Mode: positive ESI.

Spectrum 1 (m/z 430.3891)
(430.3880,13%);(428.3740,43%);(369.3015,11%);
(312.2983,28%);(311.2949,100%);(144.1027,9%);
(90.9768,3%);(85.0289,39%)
Ion formula probably C25H52NO4+. RT = 444 s.
Chance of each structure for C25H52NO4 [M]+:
  bis(2-hydroxyethyl)-methyl-(2-octadecanoyloxyethyl)azanium, CCCCCCCCCCCCCCCCCC(=O)OCC[N+](C)(CCO)CCO, p=0.21
  not listed, p=0.79
Assigned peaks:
  85.0289 C4H5O2+
  144.1027 C7H14NO2+
  311.2949 C20H39O2+
  430.3880 C25H52NO4+ (precursor)

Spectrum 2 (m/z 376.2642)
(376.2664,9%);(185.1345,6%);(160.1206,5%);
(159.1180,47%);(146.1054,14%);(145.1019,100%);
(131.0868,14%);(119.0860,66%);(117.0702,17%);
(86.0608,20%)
Ion formula probably C26H34NO+. RT = 448 s.
Assigned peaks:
  86.0608 C4H8NO+
  117.0702 C9H9+
  119.0860 C9H11+
  131.0868 C10H11+
  145.1019 C11H13+
  159.1180 C12H15+
  185.1345 C14H17+
  376.2664 C26H34NO+ (precursor)

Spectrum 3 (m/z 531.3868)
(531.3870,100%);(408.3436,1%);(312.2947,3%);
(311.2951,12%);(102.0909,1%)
Ion formula probably C27H56NaO8+. This ion alone may not settle the call. RT = 452 s.
Assigned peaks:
  311.2951 C20H39O2+
  531.3870 C27H56NaO8+ (precursor)

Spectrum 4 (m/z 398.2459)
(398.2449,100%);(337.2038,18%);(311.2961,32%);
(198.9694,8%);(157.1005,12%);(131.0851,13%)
Ion formula C26H33NNaO+; adduct and structure open. This ion alone may not settle the call. RT = 460 s

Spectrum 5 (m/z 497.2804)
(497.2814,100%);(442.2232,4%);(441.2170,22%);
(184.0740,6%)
[M+H]+ of C24H40N4O5S; best candidate, uncertain: Cc1c(C)c(S(=O)(=O)NC(N)=NCCCC(N)C(=O)OC(C)(C)C)c(C)c2c1OC(C)(C)CC2. This scan alone may not settle the call. RT = 465 s.
Chance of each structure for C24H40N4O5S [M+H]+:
  Cc1c(C)c(S(=O)(=O)NC(N)=NCCCC(N)C(=O)OC(C)(C)C)c(C)c2c1OC(C)(C)CC2, p=0.53
  not listed, p=0.47
Assigned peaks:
  184.0740 C9H12O4+•
  441.2170 C20H33N4O5S+
  497.2814 C24H41N4O5S+ (precursor)

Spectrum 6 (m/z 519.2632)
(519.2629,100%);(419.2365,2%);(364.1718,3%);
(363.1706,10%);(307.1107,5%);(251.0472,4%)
[M+Na]+ of C24H40N4O5S; best candidate, uncertain: Cc1c(C)c(S(=O)(=O)NC(N)=NCCCC(N)C(=O)OC(C)(C)C)c(C)c2c1OC(C)(C)CC2. This ion alone may not settle the call. RT = 465 s

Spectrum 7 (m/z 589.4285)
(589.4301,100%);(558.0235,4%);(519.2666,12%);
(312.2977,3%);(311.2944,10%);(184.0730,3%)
Ion formula probably C32H61O9+. This scan alone may not settle the call. RT = 474 s

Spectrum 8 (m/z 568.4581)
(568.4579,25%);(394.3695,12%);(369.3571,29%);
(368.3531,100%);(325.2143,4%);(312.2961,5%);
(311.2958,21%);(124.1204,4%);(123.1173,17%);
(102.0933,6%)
C33H62NO6+; most likely C33H61NO6 as [M+H]+. No structure assigned. RT = 477 s.
Chance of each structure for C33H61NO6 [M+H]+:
  CCCCCCCCCCCCCCCCCC(=O)OCCN1C(C)(C)CC(OC(=O)CCC(=O)O)CC1(C)C (in silico), p=0.21
  not listed, p=0.79
Assigned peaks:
  123.1173 C9H15+
  311.2958 C20H39O2+
  368.3531 C23H46NO2+
  394.3695 C25H48NO2+
  568.4579 C33H62NO6+ (precursor)

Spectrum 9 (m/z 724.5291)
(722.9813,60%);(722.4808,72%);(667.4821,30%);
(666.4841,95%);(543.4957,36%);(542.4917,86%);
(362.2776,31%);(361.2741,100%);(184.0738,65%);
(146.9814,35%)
Ion formula C41H75NO7P+; adduct and structure open. RT = 483 s

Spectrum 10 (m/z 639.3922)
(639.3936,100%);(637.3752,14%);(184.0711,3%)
Ion formula probably C36H56NaO8+. This scan alone may not settle the call. RT = 485 s

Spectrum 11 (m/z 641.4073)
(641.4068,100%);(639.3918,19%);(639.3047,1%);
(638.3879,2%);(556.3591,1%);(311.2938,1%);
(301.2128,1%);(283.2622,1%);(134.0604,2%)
Ion formula probably C36H58NaO8+. This scan alone may not settle the call. RT = 500 s

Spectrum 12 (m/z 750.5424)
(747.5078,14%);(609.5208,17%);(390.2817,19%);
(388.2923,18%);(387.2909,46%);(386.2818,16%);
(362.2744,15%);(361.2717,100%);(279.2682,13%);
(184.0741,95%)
Ion formula C43H77NO7P+; adduct and structure open. RT = 512 s.
Assigned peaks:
  184.0741 C5H15NO4P+
  279.2682 C19H35O+
  386.2818 C21H41NO3P+
  387.2909 C25H39O3+
  390.2817 C27H36NO+

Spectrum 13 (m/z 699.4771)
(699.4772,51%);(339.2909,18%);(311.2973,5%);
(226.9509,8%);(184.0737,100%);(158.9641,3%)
Ion formula probably C37H68N2O8P+. RT = 532 s.
Assigned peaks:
  184.0737 C5H15NO4P+
  311.2973 C20H39O2+
  339.2909 C21H39O3+
  699.4772 C37H68N2O8P+ (precursor)

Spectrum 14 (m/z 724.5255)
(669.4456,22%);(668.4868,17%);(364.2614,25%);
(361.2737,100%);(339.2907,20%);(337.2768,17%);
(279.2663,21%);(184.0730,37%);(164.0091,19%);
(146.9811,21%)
Ion formula probably C41H75NO7P+. RT = 547 s.
Assigned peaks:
  184.0730 C9H12O4+•
  337.2768 C21H37O3+
  339.2907 C21H39O3+
  361.2737 C23H37O3+
  364.2614 C18H39NO4P+

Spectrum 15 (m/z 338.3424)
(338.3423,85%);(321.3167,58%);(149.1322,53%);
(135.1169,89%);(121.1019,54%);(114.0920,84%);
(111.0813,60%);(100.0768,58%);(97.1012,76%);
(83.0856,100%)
C22H44NO+; most likely C22H43NO as [M+H]+. No structure assigned. RT = 548 s.
Assigned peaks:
  83.0856 C6H11+
  97.1012 C7H13+
  100.0768 C5H10NO+
  111.0813 C7H11O+
  114.0920 C6H12NO+
  121.1019 C9H13+
  135.1169 C10H15+
  149.1322 C11H17+
  321.3167 C22H41O+
  338.3423 C22H44NO+ (precursor)

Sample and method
Species: Mus musculus
MS platform: impact
Preparation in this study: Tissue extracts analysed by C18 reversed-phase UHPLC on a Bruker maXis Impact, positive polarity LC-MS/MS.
Material: cervix
Treatment: Trichomonas colonization
Method: C18 RP-UHPLC positive maXis Impact
Keywords: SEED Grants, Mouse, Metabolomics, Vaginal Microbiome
